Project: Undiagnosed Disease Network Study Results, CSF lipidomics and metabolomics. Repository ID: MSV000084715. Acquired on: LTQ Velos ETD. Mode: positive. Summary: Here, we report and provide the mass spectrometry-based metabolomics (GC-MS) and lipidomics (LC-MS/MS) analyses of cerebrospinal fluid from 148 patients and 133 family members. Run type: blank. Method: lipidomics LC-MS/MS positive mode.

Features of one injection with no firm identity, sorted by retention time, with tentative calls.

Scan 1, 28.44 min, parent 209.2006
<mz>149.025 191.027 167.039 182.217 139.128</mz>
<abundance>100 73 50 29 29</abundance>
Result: Composition C13H25N2+; not identified further. This scan alone may not settle the call. Much of the strong signal is not assigned to this ion.

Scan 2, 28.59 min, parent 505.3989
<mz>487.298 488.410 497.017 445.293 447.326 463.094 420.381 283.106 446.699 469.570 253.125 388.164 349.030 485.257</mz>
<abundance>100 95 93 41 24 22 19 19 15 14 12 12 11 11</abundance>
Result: Best ion formula, uncertain: C30H53N2O4+. This scan alone may not settle the call. Much of the strong signal is not assigned to this ion.

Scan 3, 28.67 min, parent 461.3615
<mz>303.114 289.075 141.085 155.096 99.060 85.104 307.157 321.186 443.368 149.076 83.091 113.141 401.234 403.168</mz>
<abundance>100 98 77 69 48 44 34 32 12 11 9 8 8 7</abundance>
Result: Best ion formula, uncertain: C29H49O4+. This scan alone may not settle the call. Much of the strong signal is not assigned to this ion.

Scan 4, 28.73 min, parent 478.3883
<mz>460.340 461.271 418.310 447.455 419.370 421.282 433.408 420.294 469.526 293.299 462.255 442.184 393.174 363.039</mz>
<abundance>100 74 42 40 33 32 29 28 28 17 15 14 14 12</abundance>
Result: Best ion formula, uncertain: C29H52NO4+. This scan alone may not settle the call. Much of the strong signal is not assigned to this ion.

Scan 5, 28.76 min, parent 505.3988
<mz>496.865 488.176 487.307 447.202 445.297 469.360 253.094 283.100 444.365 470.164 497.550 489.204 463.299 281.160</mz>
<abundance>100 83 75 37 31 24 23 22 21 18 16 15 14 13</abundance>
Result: Best ion formula, uncertain: C30H53N2O4+. This scan alone may not settle the call. Much of the strong signal is not assigned to this ion.

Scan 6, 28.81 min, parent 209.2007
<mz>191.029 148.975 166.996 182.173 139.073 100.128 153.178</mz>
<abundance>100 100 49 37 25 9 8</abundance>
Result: Composition C13H25N2+; not identified further. This scan alone may not settle the call. Much of the strong signal is not assigned to this ion.

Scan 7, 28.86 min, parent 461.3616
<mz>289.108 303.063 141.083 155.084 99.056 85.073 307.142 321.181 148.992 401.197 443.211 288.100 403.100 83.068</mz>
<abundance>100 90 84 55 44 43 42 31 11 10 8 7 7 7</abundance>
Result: Best ion formula, uncertain: C29H49O4+. This ion alone may not settle the call. Much of the strong signal is not assigned to this ion.

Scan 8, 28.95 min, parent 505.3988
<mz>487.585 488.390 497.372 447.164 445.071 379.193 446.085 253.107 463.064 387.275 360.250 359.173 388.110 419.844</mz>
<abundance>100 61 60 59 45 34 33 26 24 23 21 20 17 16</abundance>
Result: Best ion formula, uncertain: C30H53N2O4+. This scan alone may not settle the call. Much of the strong signal is not assigned to this ion.
